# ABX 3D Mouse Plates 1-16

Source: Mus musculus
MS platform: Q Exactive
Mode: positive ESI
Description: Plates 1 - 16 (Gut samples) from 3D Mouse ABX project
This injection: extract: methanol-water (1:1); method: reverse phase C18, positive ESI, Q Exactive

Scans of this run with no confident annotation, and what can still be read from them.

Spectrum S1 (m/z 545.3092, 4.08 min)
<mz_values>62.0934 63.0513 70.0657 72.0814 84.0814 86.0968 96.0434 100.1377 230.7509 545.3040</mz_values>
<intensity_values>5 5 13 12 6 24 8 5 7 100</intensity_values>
Small ions: 86.0968 C5H12N+, 84.0814 C5H10N+, 72.0814 C4H10N+, 70.0657 C4H8N+. Possible markers: 86.0968 (leucine or isoleucine immonium), 84.0814 (lysine or pipecolate immonium), 70.0657 (proline immonium). No confident formula. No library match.

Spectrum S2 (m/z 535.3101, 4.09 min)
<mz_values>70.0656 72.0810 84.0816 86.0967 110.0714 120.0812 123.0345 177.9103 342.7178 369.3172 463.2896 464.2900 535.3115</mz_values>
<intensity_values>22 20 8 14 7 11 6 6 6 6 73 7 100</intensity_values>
Small ions: 120.0812 C8H10N+, 86.0967 C5H12N+, 84.0816 C5H10N+, 72.0810 C4H10N+, 70.0656 C4H8N+. Possible markers: 120.0812 (phenylalanine immonium), 86.0967 (leucine or isoleucine immonium), 70.0656 (proline immonium). No confident formula. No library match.

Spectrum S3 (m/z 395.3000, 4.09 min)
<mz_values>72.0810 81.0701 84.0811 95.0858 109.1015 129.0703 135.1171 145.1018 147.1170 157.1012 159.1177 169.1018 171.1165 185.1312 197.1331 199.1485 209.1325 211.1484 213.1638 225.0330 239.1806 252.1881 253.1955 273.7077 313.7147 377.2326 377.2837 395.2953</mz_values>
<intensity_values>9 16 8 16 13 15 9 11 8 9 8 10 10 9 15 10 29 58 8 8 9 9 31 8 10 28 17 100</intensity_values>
Small ions: 145.1018 C11H13+, 129.0703 C10H9+, 109.1015 C8H13+, 95.0858 C7H11+, 81.0701 C6H9+. No confident formula. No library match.

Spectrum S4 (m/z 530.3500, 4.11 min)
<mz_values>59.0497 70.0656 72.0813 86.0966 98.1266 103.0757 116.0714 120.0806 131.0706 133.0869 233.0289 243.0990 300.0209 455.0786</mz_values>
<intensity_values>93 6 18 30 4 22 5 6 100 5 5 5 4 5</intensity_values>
Small ions: 131.0706 C6H11O3+, 103.0757 C5H11O2+, 86.0966 C5H12N+, 72.0813 C4H10N+, 59.0497 C3H7O+. Possible markers: 86.0966 (leucine or isoleucine immonium). Tentative formulas, best first: C28H52NO6S+, score 0.16; C31H48NO6+, score 0.15. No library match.

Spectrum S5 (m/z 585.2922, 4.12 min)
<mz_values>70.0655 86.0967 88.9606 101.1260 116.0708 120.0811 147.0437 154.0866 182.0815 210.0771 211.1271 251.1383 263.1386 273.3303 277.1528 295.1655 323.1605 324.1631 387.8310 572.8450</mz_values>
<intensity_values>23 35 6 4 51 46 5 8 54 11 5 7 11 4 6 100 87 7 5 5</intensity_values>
Fragments: 323.1605 C16H23N2O5+, 295.1655 C15H23N2O4+, 182.0815 C9H12NO3+, 120.0811 C8H10N+, 116.0708 C5H10NO2+, 86.0967 C5H12N+. Likely formula C30H40N4O8 ([M+H]+, ion C30H41N4O8+). (p = 0.76)

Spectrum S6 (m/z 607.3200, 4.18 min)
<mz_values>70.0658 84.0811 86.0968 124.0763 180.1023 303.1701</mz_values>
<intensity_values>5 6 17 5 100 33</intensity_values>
Small ions: 86.0968 C5H12N+, 84.0811 C5H10N+. Possible markers: 86.0968 (leucine or isoleucine immonium). No confident formula. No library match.

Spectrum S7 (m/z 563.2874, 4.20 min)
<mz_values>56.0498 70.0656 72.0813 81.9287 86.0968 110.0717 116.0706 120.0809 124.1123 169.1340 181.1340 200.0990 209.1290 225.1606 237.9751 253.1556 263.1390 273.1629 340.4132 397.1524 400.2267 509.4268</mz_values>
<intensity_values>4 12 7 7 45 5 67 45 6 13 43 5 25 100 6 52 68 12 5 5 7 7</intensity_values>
Likely formula C28H42N4O6S ([M+H]+, ion C28H43N4O6S+). (p = 0.84)

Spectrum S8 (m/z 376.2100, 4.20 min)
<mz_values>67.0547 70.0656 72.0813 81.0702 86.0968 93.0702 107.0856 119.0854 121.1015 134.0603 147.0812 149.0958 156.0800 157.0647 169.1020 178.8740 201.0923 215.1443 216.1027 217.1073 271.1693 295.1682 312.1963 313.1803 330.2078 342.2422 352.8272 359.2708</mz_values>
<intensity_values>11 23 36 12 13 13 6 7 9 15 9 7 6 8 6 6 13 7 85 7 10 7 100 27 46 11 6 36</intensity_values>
Best ion formula, uncertain: C21H30NO5+. This scan alone may not settle the call. (p = 0.70)

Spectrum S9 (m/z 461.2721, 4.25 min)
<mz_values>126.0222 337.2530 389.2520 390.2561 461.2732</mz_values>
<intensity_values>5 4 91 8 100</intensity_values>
Likely formula C21H42O9 ([M+Na]+, ion C21H42NaO9+). This scan alone may not settle the call. (p = 0.72).
Structure candidates for C21H42O9 [M+Na]+, most likely first: CC(O)COC(C)COC(C)COC(C)COC(C)COC(C)COCCC(=O)O 0.17; CC(O)COC(C)COC(C)COC(C)COC(C)COC(C)COC(C)C(=O)O (in silico) 0.08; not listed 0.75

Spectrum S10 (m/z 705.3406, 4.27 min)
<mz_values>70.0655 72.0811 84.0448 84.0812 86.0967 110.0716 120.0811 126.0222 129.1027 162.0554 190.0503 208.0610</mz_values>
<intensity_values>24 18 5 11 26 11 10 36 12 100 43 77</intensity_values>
Small ions: 129.1027 C6H13N2O+, 86.0967 C5H12N+, 84.0812 C5H10N+, 72.0811 C4H10N+, 70.0655 C4H8N+. Possible markers: 86.0967 (leucine or isoleucine immonium), 70.0655 (proline immonium). No confident formula. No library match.

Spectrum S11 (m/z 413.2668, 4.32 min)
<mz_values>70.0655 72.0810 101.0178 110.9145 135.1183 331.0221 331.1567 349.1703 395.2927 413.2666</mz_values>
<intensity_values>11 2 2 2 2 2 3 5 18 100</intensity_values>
Small ions: 72.0810 C4H10N+, 70.0655 C4H8N+. Possible markers: 70.0655 (proline immonium). No confident formula. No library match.

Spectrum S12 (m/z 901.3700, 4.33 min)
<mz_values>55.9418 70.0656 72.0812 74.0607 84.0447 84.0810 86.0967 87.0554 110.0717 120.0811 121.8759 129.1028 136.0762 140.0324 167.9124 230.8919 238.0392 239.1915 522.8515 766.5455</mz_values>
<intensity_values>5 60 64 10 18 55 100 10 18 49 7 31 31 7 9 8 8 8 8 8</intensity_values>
Small ions: 120.0811 C8H10N+, 86.0967 C5H12N+, 84.0810 C5H10N+, 72.0812 C4H10N+, 70.0656 C4H8N+. Possible markers: 120.0811 (phenylalanine immonium), 86.0967 (leucine or isoleucine immonium), 84.0810 (lysine or pipecolate immonium). No confident formula. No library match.

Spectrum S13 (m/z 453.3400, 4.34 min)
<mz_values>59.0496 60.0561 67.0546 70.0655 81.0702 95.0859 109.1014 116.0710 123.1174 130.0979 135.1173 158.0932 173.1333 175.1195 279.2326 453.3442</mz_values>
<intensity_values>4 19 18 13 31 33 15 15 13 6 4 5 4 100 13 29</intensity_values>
Small ions: 116.0710 C5H10NO2+, 109.1014 C8H13+, 95.0859 C7H11+, 81.0702 C6H9+, 67.0546 C5H7+. No confident formula. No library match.

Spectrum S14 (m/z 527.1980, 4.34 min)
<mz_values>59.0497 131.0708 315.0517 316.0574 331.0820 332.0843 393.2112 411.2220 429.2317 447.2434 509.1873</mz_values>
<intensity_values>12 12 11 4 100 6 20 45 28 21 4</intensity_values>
Neutral losses: SO3 to 447.2434. Small ions: 131.0708 C6H11O3+, 59.0497 C3H7O+. No confident formula. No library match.

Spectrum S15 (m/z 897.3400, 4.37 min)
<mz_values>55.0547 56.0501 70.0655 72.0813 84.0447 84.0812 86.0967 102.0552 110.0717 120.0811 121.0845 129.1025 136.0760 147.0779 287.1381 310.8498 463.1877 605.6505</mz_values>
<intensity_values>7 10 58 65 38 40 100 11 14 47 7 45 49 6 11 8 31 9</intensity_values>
Small ions: 136.0760 C8H10NO+, 120.0811 C8H10N+, 86.0967 C5H12N+, 72.0813 C4H10N+, 70.0655 C4H8N+. Possible markers: 136.0760 (tyrosine immonium), 120.0811 (phenylalanine immonium), 86.0967 (leucine or isoleucine immonium). No confident formula. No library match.

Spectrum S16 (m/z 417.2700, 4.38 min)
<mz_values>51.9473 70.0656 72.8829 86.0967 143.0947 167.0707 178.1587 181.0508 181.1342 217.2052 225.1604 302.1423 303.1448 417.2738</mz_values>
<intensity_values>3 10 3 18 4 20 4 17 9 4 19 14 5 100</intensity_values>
Small ions: 86.0967 C5H12N+, 70.0656 C4H8N+. Possible markers: 86.0967 (leucine or isoleucine immonium), 70.0656 (proline immonium). No confident formula. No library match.

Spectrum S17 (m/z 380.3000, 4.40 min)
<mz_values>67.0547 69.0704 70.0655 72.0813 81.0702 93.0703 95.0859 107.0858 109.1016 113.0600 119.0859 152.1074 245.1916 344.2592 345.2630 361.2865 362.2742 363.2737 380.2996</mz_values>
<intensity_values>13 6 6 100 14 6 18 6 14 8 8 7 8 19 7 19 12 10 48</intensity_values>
Neutral losses: NH3 to 363.2737. Best ion formula, uncertain: C22H39N2O3+. What was isolated is the M+1 isotope of that ion. (p = 0.80)

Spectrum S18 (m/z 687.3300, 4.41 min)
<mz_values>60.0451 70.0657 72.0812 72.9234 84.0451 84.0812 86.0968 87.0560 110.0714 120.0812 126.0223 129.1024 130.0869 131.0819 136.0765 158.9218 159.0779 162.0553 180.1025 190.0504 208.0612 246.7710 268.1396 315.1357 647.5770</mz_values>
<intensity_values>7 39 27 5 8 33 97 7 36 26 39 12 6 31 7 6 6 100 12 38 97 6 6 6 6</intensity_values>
Small ions: 131.0819 C5H11N2O2+, 110.0714 C5H8N3+, 86.0968 C5H12N+, 84.0812 C5H10N+, 70.0657 C4H8N+. Possible markers: 110.0714 (histidine immonium), 86.0968 (leucine or isoleucine immonium), 84.0812 (lysine or pipecolate immonium). No confident formula. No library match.

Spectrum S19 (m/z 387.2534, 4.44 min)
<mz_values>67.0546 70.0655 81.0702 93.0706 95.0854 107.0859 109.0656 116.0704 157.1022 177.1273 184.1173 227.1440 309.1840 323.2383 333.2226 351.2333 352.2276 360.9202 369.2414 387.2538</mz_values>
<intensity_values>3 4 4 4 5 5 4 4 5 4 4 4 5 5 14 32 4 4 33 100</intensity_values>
Neutral losses: 2 H2O to 351.2333, 3 H2O to 333.2226, CH2O2 + H2O to 323.2383. Small ions: 157.1022 C12H13+, 107.0859 C8H11+, 95.0854 C7H11+, 93.0706 C7H9+, 81.0702 C6H9+. No confident formula. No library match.
